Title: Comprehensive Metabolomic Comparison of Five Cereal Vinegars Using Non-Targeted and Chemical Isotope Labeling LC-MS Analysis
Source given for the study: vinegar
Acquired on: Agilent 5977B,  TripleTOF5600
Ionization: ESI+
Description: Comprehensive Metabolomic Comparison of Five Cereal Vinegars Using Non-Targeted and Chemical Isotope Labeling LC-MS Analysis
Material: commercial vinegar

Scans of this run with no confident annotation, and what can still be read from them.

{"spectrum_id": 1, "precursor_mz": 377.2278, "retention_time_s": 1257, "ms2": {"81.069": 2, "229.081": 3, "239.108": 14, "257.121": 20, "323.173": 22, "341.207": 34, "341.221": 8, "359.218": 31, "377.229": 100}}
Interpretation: Precursor loses H2O to 359.218, 2 H2O to 341.207. Small ions: 81.069 C6H9+. No formula scored well. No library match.

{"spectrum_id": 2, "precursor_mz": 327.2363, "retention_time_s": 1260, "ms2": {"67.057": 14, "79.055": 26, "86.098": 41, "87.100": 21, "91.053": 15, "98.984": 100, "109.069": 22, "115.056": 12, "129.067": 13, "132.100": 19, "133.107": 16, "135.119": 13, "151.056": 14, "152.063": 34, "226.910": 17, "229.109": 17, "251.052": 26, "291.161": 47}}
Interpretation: Small ions: 86.098 C5H12N+, 79.055 C6H7+. No formula scored well. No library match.

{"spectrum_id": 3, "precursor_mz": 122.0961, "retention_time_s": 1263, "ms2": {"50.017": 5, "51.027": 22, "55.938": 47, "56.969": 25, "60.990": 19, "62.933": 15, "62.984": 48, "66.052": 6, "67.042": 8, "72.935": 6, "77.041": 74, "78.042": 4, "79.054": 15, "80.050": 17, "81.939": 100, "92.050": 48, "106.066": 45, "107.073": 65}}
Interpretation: Precursor loses C3H6 to 80.050. Small ions: 106.066 C7H8N+, 92.050 C6H6N+, 80.050 C5H6N+. No formula scored well. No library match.

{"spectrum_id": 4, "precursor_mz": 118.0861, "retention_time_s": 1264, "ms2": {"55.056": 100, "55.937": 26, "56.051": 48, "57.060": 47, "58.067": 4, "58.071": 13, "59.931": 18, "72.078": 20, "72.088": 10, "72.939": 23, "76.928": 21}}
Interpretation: The ion is C5H12NO2+. Much of the strong signal is not assigned to this ion.

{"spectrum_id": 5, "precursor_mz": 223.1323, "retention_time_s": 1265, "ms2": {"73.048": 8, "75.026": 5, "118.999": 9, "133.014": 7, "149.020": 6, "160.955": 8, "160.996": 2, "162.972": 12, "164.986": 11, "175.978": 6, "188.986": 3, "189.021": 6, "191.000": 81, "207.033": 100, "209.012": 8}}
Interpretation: Tentative composition C13H19O3+. The call may need more than this one scan. Much of the strong signal is not assigned to this ion.

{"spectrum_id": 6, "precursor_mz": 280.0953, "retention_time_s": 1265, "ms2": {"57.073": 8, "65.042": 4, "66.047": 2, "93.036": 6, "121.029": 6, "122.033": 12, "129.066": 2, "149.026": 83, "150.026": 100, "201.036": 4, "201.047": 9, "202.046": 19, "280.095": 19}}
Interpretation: Tentative composition C15H15NNaO3+. Another ion of the same compound would help confirm this.

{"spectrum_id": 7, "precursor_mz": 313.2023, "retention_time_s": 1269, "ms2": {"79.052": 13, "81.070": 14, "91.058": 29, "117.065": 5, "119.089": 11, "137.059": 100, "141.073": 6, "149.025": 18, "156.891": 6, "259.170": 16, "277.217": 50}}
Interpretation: Precursor loses 3 H2O to 259.170. Small ions: 81.070 C6H9+. No formula scored well. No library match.

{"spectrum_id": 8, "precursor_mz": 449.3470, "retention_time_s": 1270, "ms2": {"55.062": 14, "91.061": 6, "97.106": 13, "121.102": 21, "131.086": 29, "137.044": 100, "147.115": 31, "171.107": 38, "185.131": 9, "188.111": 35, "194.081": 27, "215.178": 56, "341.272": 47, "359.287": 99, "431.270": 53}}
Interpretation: Small ions: 131.086 C10H11+, 121.102 C9H13+. No formula scored well. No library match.

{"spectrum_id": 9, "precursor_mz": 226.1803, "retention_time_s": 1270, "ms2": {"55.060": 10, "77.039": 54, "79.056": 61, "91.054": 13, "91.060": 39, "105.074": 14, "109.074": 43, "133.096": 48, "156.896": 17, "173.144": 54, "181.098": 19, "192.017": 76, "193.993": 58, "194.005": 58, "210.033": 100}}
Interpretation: No formula scored well. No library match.

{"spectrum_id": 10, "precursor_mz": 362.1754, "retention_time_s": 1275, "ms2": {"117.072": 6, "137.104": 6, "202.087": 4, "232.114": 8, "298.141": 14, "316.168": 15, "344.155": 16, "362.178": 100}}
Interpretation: Tentative composition C23H24NO3+.

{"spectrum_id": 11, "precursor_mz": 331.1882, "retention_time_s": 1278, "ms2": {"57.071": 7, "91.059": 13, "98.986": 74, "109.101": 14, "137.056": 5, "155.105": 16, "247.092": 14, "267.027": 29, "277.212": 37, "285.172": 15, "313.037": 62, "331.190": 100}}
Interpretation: Tentative composition C18H28NaO4+.

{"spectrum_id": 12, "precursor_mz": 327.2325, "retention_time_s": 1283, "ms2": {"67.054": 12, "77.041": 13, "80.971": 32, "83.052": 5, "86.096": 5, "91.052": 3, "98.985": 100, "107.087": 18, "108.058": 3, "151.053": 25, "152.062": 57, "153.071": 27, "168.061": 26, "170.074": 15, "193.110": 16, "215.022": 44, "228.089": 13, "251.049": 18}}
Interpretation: Small ions: 86.096 C5H12N+, 67.054 C5H7+. No formula scored well. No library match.

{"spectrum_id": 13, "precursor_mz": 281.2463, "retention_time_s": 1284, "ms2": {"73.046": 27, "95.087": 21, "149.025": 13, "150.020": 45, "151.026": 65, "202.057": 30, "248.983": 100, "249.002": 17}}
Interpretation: Tentative composition C18H33O2+. The call may need more than this one scan. Much of the strong signal is not assigned to this ion.

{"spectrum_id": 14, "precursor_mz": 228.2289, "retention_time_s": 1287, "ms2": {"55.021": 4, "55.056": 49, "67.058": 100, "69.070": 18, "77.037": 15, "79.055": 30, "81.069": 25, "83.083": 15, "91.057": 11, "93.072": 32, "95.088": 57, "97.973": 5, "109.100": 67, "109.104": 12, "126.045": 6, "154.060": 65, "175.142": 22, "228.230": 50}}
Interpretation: No formula scored well. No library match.

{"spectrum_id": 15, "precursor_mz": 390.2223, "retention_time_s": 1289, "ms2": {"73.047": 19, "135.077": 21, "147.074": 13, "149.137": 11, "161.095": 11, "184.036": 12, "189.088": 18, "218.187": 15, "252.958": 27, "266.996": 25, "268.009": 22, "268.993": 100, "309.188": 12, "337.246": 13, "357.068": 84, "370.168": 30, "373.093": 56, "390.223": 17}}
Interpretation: No formula scored well. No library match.

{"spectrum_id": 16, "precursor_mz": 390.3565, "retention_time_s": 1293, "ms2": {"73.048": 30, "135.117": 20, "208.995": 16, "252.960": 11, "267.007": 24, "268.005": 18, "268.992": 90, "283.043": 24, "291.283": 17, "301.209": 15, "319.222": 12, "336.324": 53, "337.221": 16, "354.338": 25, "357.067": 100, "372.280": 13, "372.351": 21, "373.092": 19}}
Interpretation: Precursor loses 2 H2O to 354.338, 3 H2O to 336.324. Small ions: 135.117 C10H15+. No formula scored well. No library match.

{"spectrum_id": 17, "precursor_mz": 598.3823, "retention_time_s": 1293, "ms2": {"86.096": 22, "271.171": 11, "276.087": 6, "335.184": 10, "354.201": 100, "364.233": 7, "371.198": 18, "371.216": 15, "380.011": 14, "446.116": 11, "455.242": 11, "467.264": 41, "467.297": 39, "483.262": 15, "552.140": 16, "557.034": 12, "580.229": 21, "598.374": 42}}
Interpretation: Small ions: 86.096 C5H12N+. No formula scored well. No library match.

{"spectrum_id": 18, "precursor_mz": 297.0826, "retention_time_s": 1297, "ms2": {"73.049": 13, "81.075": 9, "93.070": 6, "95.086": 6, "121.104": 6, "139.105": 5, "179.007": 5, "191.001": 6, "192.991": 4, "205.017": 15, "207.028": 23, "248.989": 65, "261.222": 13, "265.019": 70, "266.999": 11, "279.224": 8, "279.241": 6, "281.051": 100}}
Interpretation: Reads as siloxane background ion.

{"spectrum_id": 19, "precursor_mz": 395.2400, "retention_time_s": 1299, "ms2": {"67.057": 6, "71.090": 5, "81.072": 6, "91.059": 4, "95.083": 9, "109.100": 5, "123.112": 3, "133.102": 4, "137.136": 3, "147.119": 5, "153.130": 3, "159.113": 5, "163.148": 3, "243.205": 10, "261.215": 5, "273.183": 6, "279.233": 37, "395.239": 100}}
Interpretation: Tentative composition C20H36NaO6+.
Peaks: 109.100: C8H13+; 133.102: C10H13+; 163.148: C12H19+; 273.183: C16H26NaO2+; 279.233: C18H31O2+; 395.239: C20H36NaO6+ precursor

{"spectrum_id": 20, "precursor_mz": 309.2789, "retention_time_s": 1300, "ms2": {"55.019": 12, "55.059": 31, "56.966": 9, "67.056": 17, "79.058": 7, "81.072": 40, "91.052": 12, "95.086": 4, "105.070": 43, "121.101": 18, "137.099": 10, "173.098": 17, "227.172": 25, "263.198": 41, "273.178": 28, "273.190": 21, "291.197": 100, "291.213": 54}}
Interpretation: Tentative composition C20H37O2+. Much of the strong signal is not assigned to this ion.

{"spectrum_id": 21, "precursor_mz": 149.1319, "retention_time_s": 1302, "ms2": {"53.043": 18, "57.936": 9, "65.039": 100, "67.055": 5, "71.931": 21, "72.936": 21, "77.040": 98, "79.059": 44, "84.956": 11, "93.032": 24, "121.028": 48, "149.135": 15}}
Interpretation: Tentative composition C11H17+. The call may need more than this one scan.

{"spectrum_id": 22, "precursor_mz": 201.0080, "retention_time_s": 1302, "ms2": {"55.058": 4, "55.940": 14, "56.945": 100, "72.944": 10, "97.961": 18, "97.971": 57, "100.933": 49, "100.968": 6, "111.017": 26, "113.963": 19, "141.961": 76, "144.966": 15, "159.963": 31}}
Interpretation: Reads as inorganic or metal-containing ion.

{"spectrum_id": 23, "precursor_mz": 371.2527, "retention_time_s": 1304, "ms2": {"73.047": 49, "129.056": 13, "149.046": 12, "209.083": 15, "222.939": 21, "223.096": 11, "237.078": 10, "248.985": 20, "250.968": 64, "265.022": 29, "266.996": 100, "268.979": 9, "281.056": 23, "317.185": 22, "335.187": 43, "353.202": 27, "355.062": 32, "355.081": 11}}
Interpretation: Reads as siloxane background ion.

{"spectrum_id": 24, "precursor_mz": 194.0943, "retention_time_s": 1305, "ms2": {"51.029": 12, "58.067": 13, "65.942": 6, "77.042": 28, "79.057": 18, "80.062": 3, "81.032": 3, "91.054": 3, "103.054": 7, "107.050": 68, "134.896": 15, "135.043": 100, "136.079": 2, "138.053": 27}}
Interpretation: Small ions: 107.050 C7H7O+, 103.054 C8H7+. No formula scored well. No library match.

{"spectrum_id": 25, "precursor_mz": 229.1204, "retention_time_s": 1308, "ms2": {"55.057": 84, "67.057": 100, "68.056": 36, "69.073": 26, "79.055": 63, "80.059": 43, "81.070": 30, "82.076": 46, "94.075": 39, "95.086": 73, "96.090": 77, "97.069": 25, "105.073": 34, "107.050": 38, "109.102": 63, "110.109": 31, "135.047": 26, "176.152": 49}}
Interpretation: Tentative composition C15H17O2+. This scan alone may not settle the call. Much of the strong signal is not assigned to this ion.
